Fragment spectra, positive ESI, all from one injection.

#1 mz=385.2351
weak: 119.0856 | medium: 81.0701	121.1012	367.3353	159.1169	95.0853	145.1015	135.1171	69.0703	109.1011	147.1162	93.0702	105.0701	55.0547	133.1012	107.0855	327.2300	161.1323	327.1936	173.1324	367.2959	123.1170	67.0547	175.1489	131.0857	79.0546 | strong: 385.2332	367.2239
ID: Peaks explained: 367.2239 C22H32NaO3+, 95.0853 C7H11+, 81.0701 C6H9+, 69.0703 C5H9+. Tentative composition C22H34NaO4+. Estimated probability 0.81. Retention 7.0 min.

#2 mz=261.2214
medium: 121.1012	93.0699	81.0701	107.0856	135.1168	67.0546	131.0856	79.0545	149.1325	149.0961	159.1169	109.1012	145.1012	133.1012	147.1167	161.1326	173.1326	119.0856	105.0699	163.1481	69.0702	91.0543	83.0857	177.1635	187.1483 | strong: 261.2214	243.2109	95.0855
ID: Fragment formulas: 243.2109 C18H27+, 95.0855 C7H11+. A weak lead: FA 18:3, C18H30O2, [M+H-H2O]+. Estimated probability 0.53. Retention 6.9 min.

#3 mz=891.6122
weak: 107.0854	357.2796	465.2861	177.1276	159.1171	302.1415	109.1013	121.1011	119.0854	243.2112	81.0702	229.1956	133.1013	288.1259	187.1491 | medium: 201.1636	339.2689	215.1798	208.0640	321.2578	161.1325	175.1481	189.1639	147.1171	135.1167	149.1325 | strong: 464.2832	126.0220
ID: Fragment formulas: 464.2832 C26H42NO4S+, 339.2689 C24H35O+, 201.1636 C15H21+, 126.0220 C2H8NO3S+. C50H87N2O9S+; most likely C50H83NO9S as [M+NH4]+. No structure assigned. Estimated probability 0.79. Retention 7.1 min.
Ranked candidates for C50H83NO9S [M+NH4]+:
CC(CCC(=O)OC1CCC2(C)C(C1)CC(O)C1C2CCC2(C)C(C(C)CCC(=O)NCCS(=O)(=O)O)CCC12)C1CCC2C3C(O)CC4CC(O)CCC4(C)C3CCC12C (0.45)
CC(CCC(=O)OC1CC2CC(O)CCC2(C)C2CCC3(C)C(C(C)CCC(=O)NCCS(=O)(=O)O)CCC3C12)C1CCC2C3C(O)CC4CC(O)CCC4(C)C3CCC12C (0.05)
none of these (0.50)

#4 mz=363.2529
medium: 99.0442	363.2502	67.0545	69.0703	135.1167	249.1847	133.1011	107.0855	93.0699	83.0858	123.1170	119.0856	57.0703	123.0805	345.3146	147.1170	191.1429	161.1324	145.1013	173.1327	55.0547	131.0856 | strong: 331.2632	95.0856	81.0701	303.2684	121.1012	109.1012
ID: Composition C22H35O4+; not identified further. A better scan would help confirm this. Estimated probability 0.93. Retention 7.0 min.

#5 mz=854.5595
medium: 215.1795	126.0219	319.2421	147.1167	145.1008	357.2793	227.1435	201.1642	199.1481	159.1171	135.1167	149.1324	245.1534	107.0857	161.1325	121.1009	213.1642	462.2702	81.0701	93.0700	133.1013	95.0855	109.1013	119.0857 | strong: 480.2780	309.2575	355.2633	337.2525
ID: Fragments with one fitting formula: 161.1325 C12H17+, 107.0857 C8H11+, 81.0701 C6H9+. Retention 6.9 min.

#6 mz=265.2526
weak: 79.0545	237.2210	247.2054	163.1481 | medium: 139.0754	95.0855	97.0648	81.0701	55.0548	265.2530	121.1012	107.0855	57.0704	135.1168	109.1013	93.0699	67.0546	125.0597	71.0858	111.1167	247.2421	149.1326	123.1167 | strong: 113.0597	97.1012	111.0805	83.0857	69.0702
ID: Assigned ions: 111.0805 C7H11O+, 97.1012 C7H13+, 83.0857 C6H11+, 69.0702 C5H9+. Composition C18H33O+; not identified further. Estimated probability 0.99. Retention 7.0 min.

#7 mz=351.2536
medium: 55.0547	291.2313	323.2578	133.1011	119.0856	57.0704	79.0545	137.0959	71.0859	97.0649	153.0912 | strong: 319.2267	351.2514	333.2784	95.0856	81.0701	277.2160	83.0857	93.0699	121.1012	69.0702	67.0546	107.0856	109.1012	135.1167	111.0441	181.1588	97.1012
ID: Fragments: 319.2267 C20H31O3+, 95.0856 C7H11+. C21H35O4+; most likely C21H34O4 as [M+H]+. No structure assigned. Estimated probability 0.73. Retention 6.9 min.

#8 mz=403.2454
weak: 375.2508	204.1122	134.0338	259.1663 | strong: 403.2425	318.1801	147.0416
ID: Formula candidates: C22H36NaO5+, score 0.16. Retention 7.1 min.

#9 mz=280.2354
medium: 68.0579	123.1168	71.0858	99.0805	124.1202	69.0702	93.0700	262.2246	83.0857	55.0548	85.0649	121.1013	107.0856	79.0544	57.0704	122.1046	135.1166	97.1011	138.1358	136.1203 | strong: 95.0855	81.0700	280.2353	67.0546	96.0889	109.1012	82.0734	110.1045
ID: Composition C18H31O2+; not identified further. The selected precursor is its M+1 isotope peak. Estimated probability 0.98. Retention 6.8 min.

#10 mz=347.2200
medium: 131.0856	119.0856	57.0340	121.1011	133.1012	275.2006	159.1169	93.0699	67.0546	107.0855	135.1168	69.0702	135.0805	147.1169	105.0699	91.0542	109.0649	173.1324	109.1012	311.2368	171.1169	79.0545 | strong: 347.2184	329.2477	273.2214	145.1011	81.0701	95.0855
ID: C19H32NaO4+; most likely C19H32O4 as [M+Na]+. No structure assigned. A better scan would help confirm this. Estimated probability 0.73. Retention 6.9 min.

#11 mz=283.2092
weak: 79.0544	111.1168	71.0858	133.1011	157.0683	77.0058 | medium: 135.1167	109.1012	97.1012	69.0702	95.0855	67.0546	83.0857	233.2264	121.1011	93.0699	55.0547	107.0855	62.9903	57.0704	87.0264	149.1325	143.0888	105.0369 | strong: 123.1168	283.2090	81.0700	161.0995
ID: Fragment formulas: 161.0995 C8H17OS+, 109.1012 C8H13+, 97.1012 C7H13+, 81.0700 C6H9+. Tentative composition C17H31OS+. Estimated probability 0.61. Retention 6.8 min.

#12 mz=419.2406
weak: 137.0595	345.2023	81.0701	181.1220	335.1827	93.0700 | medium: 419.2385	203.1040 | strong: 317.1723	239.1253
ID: Main product ions: 317.1723 C17H26NaO4+, 239.1253 C11H20NaO4+, 203.1040 C11H16NaO2+, 137.0595 C8H9O2+. C22H36NaO6+; most likely C22H36O6 as [M+Na]+. No structure assigned. Estimated probability 0.89. Retention 6.8 min.

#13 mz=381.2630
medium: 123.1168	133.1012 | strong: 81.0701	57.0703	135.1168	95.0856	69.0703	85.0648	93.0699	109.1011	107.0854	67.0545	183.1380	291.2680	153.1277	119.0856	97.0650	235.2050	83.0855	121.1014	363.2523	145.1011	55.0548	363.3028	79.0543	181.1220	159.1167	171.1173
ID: Tentative composition C22H37O5+. This ion alone may not settle the call. Estimated probability 0.89. Retention 7.1 min.

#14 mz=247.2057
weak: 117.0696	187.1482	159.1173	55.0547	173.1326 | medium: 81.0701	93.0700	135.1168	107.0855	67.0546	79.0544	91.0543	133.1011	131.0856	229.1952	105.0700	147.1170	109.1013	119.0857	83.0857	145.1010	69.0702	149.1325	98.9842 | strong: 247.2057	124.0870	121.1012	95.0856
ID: Peaks explained: 95.0856 C7H11+, 81.0701 C6H9+. Composition C17H27O+; not identified further. Estimated probability 1.00. Retention 6.8 min.

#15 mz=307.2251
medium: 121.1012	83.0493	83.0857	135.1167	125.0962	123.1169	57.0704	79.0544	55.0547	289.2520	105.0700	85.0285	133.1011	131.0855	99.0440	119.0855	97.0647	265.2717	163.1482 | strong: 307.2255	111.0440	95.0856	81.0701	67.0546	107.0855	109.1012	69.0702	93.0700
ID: Tentative composition C17H32NaO3+. Possibly formed in the source. Estimated probability 0.59. Retention 6.9 min.

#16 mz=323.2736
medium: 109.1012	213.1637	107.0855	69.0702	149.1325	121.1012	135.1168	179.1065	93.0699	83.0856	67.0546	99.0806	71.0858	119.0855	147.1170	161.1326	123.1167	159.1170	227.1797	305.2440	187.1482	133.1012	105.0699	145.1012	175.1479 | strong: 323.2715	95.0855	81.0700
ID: Composition C24H35+; not identified further. A better scan would help confirm this. Estimated probability 0.92. Retention 6.8 min.

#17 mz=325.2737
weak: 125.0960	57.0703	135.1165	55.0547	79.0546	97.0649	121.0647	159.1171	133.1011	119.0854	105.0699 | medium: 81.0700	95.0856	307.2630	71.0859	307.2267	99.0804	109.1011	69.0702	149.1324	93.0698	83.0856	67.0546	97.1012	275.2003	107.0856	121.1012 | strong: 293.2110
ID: Peaks explained: 307.2630 C20H35O2+, 95.0856 C7H11+, 81.0700 C6H9+, 71.0859 C5H11+. Composition C20H37O3+; not identified further. Some main peaks are unassigned, so the spectrum may be mixed. Retention 7.0 min.

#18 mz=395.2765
medium: 345.2427	109.1013	69.0702	317.2478	107.0855	135.1167	165.1274	179.1430	93.0699	57.0704	121.1011	149.1328	67.0546	377.2721	119.0856	133.1011	83.0856	123.1170	147.1170	327.2325	71.0858	123.0804	55.0548	111.0805 | strong: 395.2791	335.2581	81.0700	95.0856
ID: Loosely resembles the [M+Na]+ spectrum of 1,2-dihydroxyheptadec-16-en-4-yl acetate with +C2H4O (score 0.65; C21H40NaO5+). Fragments with one fitting formula: 109.1013 C8H13+, 95.0856 C7H11+, 81.0700 C6H9+. Retention 6.9 min.

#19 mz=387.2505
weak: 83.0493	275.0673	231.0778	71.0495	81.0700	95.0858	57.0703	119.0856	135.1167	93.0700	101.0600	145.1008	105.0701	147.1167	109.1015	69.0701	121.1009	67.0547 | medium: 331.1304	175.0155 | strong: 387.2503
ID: Composition C22H36NaO4+; not identified further. This ion alone may not settle the call. Retention 6.9 min.

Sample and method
Source given for the study: environmental samples
Acquired on: Q Exactive
Method: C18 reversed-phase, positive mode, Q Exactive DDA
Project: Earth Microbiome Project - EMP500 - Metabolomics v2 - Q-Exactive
